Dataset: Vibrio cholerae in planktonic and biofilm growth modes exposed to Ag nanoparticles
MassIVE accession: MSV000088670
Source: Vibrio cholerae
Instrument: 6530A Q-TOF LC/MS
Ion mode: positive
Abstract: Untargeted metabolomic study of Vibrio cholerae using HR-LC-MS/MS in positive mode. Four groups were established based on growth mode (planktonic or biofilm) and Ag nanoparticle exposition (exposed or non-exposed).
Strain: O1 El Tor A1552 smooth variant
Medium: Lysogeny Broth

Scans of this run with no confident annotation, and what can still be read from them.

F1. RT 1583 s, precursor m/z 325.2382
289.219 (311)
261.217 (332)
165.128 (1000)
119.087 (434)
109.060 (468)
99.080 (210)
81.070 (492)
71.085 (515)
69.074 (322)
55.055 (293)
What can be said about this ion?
The ion is C19H33O4+.

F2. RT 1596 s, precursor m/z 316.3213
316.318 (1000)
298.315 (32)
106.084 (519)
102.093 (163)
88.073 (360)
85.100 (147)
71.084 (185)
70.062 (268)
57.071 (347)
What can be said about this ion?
The ion is C19H42NO2+. This scan alone may not settle the call. Much of the strong signal is not assigned to this ion.

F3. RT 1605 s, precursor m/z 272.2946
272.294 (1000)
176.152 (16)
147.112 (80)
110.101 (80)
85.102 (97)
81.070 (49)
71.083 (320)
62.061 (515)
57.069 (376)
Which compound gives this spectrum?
The ion is C17H38NO+. This scan alone may not settle the call.

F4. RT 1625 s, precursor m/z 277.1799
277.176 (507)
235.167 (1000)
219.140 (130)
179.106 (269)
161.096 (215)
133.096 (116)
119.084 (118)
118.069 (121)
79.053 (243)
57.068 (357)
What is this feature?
The ion is C17H25O3+. This scan alone may not settle the call. Estimated probability 0.98.
Possible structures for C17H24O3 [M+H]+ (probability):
  CC(=O)OC=C1C=C(C(C)(C)C)C(=O)C(C(C)(C)C)=C1 (0.24)
  (3,6-ditert-butyl-2-formylphenyl) acetate, CC(=O)Oc1c(C(C)(C)C)ccc(C(C)(C)C)c1C=O (0.03)
  other (0.73)
Peaks:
  277.176: C17H25O3+ (precursor)
  235.167: C15H23O2+
  179.106: C11H15O2+
  161.096: C11H13O+
  119.084: C9H11+
  79.053: C6H7+

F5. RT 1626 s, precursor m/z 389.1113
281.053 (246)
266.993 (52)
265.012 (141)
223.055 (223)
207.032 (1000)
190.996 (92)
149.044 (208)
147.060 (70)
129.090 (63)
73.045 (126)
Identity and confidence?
Reads as siloxane background ion. Estimated probability 0.95.

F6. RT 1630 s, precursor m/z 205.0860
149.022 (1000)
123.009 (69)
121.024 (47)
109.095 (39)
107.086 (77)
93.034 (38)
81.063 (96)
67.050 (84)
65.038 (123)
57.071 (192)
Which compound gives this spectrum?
[M+H-H2O]+ of C12H14O4; a weak lead is Monobutyl phthalate, CCCCOC(=O)c1ccccc1C(=O)O or something close to it. Class: Benzene and substituted derivatives. This scan alone may not settle the call. Estimated probability 0.53.
Possible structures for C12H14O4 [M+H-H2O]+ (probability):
  Monobutyl phthalate, CCCCOC(=O)c1ccccc1C(=O)O (0.25)
  Diethyl phthalate, CCOC(=O)c1ccccc1C(=O)OCC (0.03)
  other (0.72)
Peaks:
  149.022: C8H5O3+
  107.086: C8H11+
  65.038: C5H5+

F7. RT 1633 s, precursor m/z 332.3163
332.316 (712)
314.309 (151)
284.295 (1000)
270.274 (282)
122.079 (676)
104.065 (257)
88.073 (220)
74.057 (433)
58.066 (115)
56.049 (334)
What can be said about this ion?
Tentative composition C19H42NO3+. Estimated probability 0.74.
Possible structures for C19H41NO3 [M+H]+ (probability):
  2-(methylamino)octadecane-1,3,4-triol, CCCCCCCCCCCCCCC(O)C(O)C(CO)NC (0.10)
  2-(methylamino)-4-tetradecoxybutane-1,3-diol, CCCCCCCCCCCCCCOCC(O)C(CO)NC (0.03)
  other (0.87)
Peaks:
  332.316: C19H42NO3+ (precursor)
  284.295: C18H38NO+
  122.079: C4H12NO3+
  58.066: C3H8N+
  56.049: C3H6N+

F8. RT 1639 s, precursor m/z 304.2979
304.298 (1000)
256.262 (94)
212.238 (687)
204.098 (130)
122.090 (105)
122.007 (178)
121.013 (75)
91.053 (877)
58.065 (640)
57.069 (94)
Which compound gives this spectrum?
Tentative composition C21H38N+. Class: Benzene and substituted derivatives. This scan alone may not settle the call. Estimated probability 0.74.
Peaks:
  304.298: C21H38N+ (precursor)
  91.053: C7H7+
  58.065: C3H8N+
  57.069: C4H9+

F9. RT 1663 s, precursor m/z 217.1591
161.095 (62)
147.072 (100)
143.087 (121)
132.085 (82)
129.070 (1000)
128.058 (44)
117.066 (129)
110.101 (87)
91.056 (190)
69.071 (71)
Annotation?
The ion is C15H21O+. This scan alone may not settle the call. Estimated probability 0.98.
Peaks:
  161.095: C11H13O+
  129.070: C10H9+
  69.071: C5H9+

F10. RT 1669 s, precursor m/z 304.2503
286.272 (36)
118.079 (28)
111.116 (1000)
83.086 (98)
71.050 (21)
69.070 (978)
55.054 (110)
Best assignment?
Tentative composition C16H34NO4+. Estimated probability 0.69.
Possible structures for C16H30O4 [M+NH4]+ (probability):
  2,2,4-Trimethyl-1,3-pentadienol diisobutyrate, CC(C)C(=O)OCC(C)(C)C(OC(=O)C(C)C)C(C)C (0.41)
  [2,2,4-trimethyl-3-(2-methylpropanoyloxy)pentyl] butanoate, CCCC(=O)OCC(C)(C)C(OC(=O)C(C)C)C(C)C (0.03)
  other (0.56)
Peaks:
  111.116: C8H15+
  83.086: C6H11+
  69.070: C5H9+
  55.054: C4H7+

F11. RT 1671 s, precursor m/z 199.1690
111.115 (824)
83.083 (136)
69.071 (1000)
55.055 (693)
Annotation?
The ion is C12H23O2+. Estimated probability 1.00.
Peaks:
  111.115: C8H15+
  55.055: C4H7+

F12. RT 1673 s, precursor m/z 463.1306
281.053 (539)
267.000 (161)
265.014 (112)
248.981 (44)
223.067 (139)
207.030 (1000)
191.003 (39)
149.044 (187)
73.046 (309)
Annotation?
Reads as siloxane background ion. Estimated probability 0.95.

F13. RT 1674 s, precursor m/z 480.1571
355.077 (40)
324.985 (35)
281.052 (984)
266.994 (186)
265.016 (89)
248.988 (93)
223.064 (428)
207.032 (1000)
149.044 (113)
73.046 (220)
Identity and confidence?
Reads as siloxane background ion. Estimated probability 0.95.

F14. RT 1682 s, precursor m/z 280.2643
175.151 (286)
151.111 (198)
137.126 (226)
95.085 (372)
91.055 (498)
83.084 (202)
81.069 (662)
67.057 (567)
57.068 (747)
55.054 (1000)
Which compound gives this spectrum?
The ion is C18H34NO+. Class: Fatty Acyls. This scan alone may not settle the call. Estimated probability 0.95.
Peaks:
  151.111: C10H15O+
  95.085: C7H11+
  91.055: C7H7+
  83.084: C6H11+
  81.069: C6H9+
  55.054: C4H7+

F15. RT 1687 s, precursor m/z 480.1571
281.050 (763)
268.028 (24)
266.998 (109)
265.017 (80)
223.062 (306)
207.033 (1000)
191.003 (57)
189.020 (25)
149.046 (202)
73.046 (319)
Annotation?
Reads as siloxane background ion. Estimated probability 0.95.
